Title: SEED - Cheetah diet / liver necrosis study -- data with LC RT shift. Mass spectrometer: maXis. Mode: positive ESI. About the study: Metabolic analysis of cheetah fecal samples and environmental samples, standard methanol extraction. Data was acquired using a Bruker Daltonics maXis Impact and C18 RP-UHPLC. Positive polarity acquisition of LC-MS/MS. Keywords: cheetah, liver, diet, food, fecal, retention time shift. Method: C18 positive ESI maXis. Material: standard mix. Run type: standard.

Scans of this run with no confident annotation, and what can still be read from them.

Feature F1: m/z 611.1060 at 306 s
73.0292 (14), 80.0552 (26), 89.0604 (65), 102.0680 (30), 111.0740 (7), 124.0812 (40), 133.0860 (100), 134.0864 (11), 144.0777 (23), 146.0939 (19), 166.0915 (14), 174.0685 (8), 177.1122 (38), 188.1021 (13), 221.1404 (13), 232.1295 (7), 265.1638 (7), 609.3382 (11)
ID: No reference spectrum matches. Formula: undetermined. Low-mass fragments fit 133.0860 C6H13O3+, 89.0604 C4H9O2+, 73.0292 C3H5O2+. Possible markers: 133.0860 (polyethylene glycol unit), 89.0604 (polyethylene glycol unit).

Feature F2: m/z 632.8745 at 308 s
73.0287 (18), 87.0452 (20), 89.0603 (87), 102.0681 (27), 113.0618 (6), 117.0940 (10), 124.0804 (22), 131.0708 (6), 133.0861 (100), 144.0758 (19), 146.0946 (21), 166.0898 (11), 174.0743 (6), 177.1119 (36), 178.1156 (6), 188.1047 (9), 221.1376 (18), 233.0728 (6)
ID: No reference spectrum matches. Formula: undetermined. Low-mass fragments fit 133.0861 C6H13O3+, 131.0708 C6H11O3+, 89.0603 C4H9O2+, 73.0287 C3H5O2+. Possible markers: 133.0861 (polyethylene glycol unit), 89.0603 (polyethylene glycol unit).

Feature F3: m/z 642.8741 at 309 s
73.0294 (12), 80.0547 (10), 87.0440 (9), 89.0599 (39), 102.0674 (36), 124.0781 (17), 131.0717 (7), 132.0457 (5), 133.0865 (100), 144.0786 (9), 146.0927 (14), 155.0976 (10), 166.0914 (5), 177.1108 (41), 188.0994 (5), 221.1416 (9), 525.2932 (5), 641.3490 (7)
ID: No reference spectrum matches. Formula: undetermined. Low-mass fragments fit 133.0865 C6H13O3+, 89.0599 C4H9O2+, 87.0440 C4H7O2+. Possible markers: 133.0865 (polyethylene glycol unit), 89.0599 (polyethylene glycol unit).

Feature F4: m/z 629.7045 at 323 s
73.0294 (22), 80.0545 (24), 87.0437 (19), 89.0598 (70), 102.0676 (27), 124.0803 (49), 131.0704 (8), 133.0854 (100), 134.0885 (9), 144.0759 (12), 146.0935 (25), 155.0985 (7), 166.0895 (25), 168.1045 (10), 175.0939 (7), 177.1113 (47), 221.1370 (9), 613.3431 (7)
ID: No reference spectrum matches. Formula: undetermined. Low-mass fragments fit 131.0704 C6H11O3+, 89.0598 C4H9O2+, 87.0437 C4H7O2+. Possible markers: 89.0598 (polyethylene glycol unit).

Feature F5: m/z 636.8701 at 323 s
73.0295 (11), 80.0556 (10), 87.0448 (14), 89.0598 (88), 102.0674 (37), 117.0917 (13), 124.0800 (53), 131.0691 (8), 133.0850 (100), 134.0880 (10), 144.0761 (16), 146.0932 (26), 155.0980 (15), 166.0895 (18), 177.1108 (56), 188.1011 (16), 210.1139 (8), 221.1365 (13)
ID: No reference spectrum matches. Formula: undetermined. Low-mass fragments fit 144.0761 C5H10N3O2+, 117.0917 C6H13O2+, 89.0598 C4H9O2+, 87.0448 C4H7O2+. Possible markers: 89.0598 (polyethylene glycol unit).

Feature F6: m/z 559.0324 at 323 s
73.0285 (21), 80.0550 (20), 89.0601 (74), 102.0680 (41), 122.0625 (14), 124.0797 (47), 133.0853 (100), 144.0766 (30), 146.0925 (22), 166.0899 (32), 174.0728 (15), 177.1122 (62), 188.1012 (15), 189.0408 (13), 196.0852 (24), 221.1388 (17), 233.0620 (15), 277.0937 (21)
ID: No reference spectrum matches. Formula: undetermined. Low-mass fragments fit 146.0925 C5H12N3O2+, 144.0766 C5H10N3O2+, 89.0601 C4H9O2+, 73.0285 C3H5O2+. Possible markers: 89.0601 (polyethylene glycol unit).

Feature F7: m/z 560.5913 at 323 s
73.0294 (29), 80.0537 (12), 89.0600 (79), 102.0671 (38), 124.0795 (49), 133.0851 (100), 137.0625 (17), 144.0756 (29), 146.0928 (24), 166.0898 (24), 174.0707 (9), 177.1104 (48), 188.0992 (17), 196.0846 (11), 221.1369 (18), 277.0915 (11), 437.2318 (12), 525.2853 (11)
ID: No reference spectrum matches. Formula: undetermined. Low-mass fragments fit 89.0600 C4H9O2+. Possible markers: 89.0600 (polyethylene glycol unit).

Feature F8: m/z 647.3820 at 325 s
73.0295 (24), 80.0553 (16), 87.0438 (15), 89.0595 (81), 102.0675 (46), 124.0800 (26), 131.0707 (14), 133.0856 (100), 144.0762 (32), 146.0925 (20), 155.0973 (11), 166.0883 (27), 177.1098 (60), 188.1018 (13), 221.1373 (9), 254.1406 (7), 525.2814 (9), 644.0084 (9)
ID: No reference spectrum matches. Formula: undetermined. Low-mass fragments fit 146.0925 C5H12N3O2+, 144.0762 C5H10N3O2+, 131.0707 C6H11O3+, 89.0595 C4H9O2+, 87.0438 C4H7O2+. Possible markers: 89.0595 (polyethylene glycol unit).

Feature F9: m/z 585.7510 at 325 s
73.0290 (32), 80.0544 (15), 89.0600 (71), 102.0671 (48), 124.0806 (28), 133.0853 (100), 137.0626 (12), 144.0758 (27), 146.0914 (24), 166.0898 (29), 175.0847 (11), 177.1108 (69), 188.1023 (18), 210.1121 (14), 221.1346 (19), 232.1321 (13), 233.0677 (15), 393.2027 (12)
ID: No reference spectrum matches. Formula: undetermined. Low-mass fragments fit 89.0600 C4H9O2+, 73.0290 C3H5O2+. Possible markers: 89.0600 (polyethylene glycol unit).

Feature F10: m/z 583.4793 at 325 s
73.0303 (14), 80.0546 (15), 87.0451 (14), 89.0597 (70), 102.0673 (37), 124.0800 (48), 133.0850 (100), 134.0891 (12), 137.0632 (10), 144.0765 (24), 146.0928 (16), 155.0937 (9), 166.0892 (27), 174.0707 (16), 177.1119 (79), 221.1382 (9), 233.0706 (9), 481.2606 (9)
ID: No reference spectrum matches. Formula: undetermined. Low-mass fragments fit 144.0765 C5H10N3O2+, 89.0597 C4H9O2+. Possible markers: 89.0597 (polyethylene glycol unit).

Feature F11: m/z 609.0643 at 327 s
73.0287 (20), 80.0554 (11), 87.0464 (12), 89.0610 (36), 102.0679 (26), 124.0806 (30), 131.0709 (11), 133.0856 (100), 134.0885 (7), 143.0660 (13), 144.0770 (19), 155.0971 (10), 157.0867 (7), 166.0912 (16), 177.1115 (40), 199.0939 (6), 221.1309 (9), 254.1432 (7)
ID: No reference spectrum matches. Formula: undetermined. Low-mass fragments fit 157.0867 C8H13O3+, 131.0709 C6H11O3+, 73.0287 C3H5O2+.

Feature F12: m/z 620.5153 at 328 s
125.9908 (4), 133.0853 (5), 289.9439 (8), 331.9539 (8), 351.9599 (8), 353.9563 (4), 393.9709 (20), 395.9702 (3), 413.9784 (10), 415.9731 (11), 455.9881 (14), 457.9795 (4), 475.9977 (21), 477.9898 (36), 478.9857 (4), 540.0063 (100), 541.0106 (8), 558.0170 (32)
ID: Reads as inorganic or metal-containing ion. (p = 0.80)
